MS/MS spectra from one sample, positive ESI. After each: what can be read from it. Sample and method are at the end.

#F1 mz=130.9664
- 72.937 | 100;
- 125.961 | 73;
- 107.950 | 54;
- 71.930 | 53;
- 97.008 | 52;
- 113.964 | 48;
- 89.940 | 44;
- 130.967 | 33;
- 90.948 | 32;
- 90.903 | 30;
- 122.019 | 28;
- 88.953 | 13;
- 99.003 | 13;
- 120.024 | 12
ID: Reads as iron adduct ion (FeC2H5NO2+). Confidence 0.97. Retention time: 2.3 min.

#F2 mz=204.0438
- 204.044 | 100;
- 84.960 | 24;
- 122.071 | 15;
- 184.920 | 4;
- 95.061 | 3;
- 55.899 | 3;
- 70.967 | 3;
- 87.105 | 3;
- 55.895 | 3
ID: Ion formula C6H10N3O3S+; adduct and structure open. This ion alone may not settle the call. Retention time: 2.3 min.

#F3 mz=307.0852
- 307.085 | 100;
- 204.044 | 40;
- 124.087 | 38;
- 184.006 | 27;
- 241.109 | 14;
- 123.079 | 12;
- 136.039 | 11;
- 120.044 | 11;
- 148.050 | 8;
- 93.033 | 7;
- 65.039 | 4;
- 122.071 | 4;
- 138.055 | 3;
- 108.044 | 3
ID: [M+H]+ of C13H14N4O3S, probably Cc1cc(C)nc(NS(=O)(=O)c2ccc(NC=O)cc2)n1. Confidence 0.73. Retention time: 2.4 min.
Fragment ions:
  65.039 C5H5+
  93.033 C6H5O+
  108.044 C6H6NO+
  120.044 C7H6NO+
  122.071 C6H8N3+
  123.079 C6H9N3+•
  124.087 C6H10N3+
  136.039 C7H6NO2+
  138.055 C7H8NO2+
  148.050 C7H6N3O+
  184.006 C7H6NO3S+
  204.044 C6H10N3O3S+
  241.109 C13H13N4O+ (H2O2S lost)
  307.085 C13H15N4O3S+ precursor
Ranked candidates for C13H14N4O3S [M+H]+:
  Cc1cc(C)nc(NS(=O)(=O)c2ccc(NC=O)cc2)n1, p=0.73
  other, p=0.27

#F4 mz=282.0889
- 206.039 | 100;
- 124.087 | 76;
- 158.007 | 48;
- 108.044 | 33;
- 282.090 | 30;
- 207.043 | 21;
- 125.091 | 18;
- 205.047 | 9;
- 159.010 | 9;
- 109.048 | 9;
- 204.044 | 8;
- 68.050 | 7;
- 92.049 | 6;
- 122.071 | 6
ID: By mass alone: 124.087 C6H10N3+, 122.071 C6H8N3+, 108.044 C6H6NO+, 92.049 C6H6N+, 68.050 C4H6N+. No formula scored well. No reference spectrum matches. Retention time: 2.4 min.

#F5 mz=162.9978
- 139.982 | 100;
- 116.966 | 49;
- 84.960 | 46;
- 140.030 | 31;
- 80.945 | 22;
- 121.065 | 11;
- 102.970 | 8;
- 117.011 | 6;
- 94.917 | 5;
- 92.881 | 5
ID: Reads as inorganic or metal-containing ion. Confidence 0.80. Retention time: 2.4 min.

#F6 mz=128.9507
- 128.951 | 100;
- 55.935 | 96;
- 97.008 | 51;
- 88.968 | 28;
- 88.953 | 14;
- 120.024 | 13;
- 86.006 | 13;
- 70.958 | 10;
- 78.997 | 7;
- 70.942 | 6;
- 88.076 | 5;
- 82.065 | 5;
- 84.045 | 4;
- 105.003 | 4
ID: Reads as inorganic or metal-containing ion. Confidence 0.80. Retention time: 2.4 min.

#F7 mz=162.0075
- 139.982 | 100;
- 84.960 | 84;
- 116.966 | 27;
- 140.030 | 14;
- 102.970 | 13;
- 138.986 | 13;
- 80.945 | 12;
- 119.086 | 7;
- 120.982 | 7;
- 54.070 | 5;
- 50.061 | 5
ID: Reads as inorganic or metal-containing ion. Confidence 0.80. Retention time: 2.5 min.

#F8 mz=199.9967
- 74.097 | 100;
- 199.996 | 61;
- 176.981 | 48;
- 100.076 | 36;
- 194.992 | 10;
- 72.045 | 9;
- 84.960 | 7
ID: No formula scored well. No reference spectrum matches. Retention time: 2.5 min.

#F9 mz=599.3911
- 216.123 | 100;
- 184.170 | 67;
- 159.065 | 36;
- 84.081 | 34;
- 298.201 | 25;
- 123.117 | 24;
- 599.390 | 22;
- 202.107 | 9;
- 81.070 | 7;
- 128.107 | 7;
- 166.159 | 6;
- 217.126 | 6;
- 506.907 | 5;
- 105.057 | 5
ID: Ranked ion formulas (unconfirmed): C31H55N2O9+ 0.51. Under C31H55N2O9+: main product ions: 298.201 C16H28NO4+, 216.123 C10H18NO4+, 202.107 C9H16NO4+, 184.170 C11H22NO+, 166.159 C11H20N+, 159.065 C7H11O4+, 128.107 C7H14NO+, 123.117 C9H15+, 84.081 C5H10N+, 81.070 C6H9+. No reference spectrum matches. Retention time: 2.5 min.

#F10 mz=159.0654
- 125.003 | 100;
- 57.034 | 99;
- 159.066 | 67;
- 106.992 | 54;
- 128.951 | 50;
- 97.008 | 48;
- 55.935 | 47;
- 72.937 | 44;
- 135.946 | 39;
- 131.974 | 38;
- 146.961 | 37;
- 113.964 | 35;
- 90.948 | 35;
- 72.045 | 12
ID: Tentative composition C7H11O4+. This scan alone may not settle the call. Some main peaks are unassigned, so the spectrum may be mixed. Retention time: 2.6 min.

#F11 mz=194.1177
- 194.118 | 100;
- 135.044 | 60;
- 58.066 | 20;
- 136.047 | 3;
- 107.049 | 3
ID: [M]+ of C11H16NO2; best candidate, uncertain: (4-carboxyphenyl)methyl-trimethylazanium, C[N+](C)(C)Cc1ccc(C(=O)O)cc1. Confidence 0.58. Retention time: 2.6 min.
Fragment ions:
  58.066 C3H8N+
  107.049 C7H7O+ (C4H9NO lost)
  135.044 C8H7O2+ (C3H9N lost)
  194.118 C11H16NO2+ precursor
Ranked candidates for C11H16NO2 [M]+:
  (4-carboxyphenyl)methyl-trimethylazanium, C[N+](C)(C)Cc1ccc(C(=O)O)cc1, p=0.58
  (3-carboxyphenyl)methyl-trimethylazanium, C[N+](C)(C)Cc1cccc(C(=O)O)c1, p=0.06
  other, p=0.36

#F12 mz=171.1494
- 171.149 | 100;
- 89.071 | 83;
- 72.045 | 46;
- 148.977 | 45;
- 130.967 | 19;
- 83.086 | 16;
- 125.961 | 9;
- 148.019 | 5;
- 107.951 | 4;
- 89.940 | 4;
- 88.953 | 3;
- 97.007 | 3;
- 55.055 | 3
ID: [M+H]+ of C9H18N2O; best candidate, uncertain: 3-Cyclohexyl-1,1-dimethylurea, CN(C)C(=O)NC1CCCCC1. Confidence 0.59. Retention time: 2.6 min.
Fragment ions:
  72.045 C3H6NO+ (C6H13N lost)
  83.086 C6H11+ (C3H8N2O lost)
  89.071 C3H9N2O+ (C6H10 lost)
  171.149 C9H19N2O+ precursor
Ranked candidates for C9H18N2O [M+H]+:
  3-Cyclohexyl-1,1-dimethylurea, CN(C)C(=O)NC1CCCCC1, p=0.59
  other, p=0.41

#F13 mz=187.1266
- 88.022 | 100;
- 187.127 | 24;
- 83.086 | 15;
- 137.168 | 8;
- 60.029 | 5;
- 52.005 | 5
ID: Tentative composition C9H19N2S+. Confidence 0.52. Retention time: 2.6 min.
Fragment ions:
  83.086 C6H11+
  88.022 C3H6NS+ (C6H13N lost)
  187.127 C9H19N2S+ precursor
Ranked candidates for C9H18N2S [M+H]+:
  3-(2-methylpropyl)-2,3,6,7-tetrahydro-1,4-thiazepin-5-amine, CC(C)CC1CSCCC(N)=N1, p=0.14
  3-butyl-2,3,6,7-tetrahydro-1,4-thiazepin-5-amine, CCCCC1CSCCC(N)=N1, p=0.03
  other, p=0.83

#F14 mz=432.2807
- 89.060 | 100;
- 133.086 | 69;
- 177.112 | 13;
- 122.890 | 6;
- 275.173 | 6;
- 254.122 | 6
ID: [M+NH4]+ of C18H38O10, probably Nonaethylene glycol, OCCOCCOCCOCCOCCOCCOCCOCCOCCO. Confidence 0.86. Retention time: 2.6 min.
Fragment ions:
  89.060 C4H9O2+
  133.086 C6H13O3+
  177.112 C8H17O4+
Ranked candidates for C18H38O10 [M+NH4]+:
  Nonaethylene glycol, OCCOCCOCCOCCOCCOCCOCCOCCOCCO, p=0.86
  other, p=0.14

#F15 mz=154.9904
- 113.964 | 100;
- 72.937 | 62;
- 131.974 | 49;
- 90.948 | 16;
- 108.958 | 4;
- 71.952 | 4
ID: Reads as inorganic or metal-containing ion. Confidence 0.80. Retention time: 2.6 min.

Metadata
Mass spectrometer: Q Exactive
Run type: blank
Project: SEED - Saliva Dataset
